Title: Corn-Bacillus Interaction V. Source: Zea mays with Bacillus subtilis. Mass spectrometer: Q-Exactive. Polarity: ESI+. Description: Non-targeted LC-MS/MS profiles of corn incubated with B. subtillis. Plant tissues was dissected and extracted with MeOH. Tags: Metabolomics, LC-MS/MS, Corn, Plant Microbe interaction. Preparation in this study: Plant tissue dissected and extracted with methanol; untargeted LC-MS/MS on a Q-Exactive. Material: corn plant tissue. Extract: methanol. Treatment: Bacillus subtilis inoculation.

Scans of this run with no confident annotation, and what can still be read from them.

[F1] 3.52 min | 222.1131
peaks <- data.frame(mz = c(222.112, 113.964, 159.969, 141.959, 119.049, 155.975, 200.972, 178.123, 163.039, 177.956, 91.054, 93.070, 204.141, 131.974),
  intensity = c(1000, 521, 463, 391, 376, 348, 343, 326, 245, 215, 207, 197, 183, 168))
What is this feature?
Tentative composition C12H16NO3+. This scan alone may not settle the call. Much of the strong signal is not assigned to this ion.

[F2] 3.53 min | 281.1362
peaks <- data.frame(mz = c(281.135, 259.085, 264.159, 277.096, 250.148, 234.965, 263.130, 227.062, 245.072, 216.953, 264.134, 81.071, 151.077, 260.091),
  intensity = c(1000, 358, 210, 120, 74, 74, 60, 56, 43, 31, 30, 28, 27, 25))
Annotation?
Ion formula C13H22NaO5+; adduct and structure open. This scan alone may not settle the call.

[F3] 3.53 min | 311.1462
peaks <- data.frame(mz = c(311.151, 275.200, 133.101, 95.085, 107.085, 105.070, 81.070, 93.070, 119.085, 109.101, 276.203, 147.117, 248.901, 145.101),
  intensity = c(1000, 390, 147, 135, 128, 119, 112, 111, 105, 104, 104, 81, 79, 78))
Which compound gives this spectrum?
Low-mass fragments fit 147.117 C11H15+, 145.101 C11H13+, 133.101 C10H13+, 119.085 C9H11+, 109.101 C8H13+, 107.085 C8H11+, 105.070 C8H9+, 95.085 C7H11+, 93.070 C7H9+, 81.070 C6H9+. No formula scored well. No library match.

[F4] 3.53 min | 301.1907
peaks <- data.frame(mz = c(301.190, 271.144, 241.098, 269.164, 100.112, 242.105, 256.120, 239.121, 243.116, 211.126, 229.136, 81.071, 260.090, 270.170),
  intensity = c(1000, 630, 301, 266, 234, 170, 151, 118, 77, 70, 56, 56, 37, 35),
  assignment = c("C18H25N2O2+ precursor", "C16H19N2O2+ (C2H6 lost)", NA, "C17H21N2O+ (CH4O lost)", "C6H14N+", NA, NA, NA, NA, NA, NA, "C6H9+", NA, NA))
Annotation?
Likely formula C18H24N2O2 ([M+H]+, ion C18H25N2O2+). This scan alone may not settle the call. (p = 0.77)

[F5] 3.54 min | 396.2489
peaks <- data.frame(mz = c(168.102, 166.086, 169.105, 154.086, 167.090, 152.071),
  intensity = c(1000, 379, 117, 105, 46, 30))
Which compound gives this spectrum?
Formula candidates: C20H34N3O5+ (82% of fragment height). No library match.

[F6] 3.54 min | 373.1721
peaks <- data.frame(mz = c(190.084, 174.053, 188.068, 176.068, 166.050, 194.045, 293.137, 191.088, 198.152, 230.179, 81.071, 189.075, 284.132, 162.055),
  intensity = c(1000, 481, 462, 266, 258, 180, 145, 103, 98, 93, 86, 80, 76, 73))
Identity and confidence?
Low-mass fragments fit 81.071 C6H9+. No formula scored well. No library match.

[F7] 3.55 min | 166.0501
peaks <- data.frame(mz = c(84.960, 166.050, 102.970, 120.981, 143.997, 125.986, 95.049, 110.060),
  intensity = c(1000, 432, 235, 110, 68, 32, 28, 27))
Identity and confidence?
Likely calcium adduct ion: CaC2H12N3O3+. (p = 0.59)

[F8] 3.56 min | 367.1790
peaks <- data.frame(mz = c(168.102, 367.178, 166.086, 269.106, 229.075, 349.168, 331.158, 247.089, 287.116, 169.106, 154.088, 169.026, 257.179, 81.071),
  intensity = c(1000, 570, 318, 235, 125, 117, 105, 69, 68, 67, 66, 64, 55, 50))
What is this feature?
Precursor loses H2O to 349.168, 2 H2O to 331.158. No formula scored well. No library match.
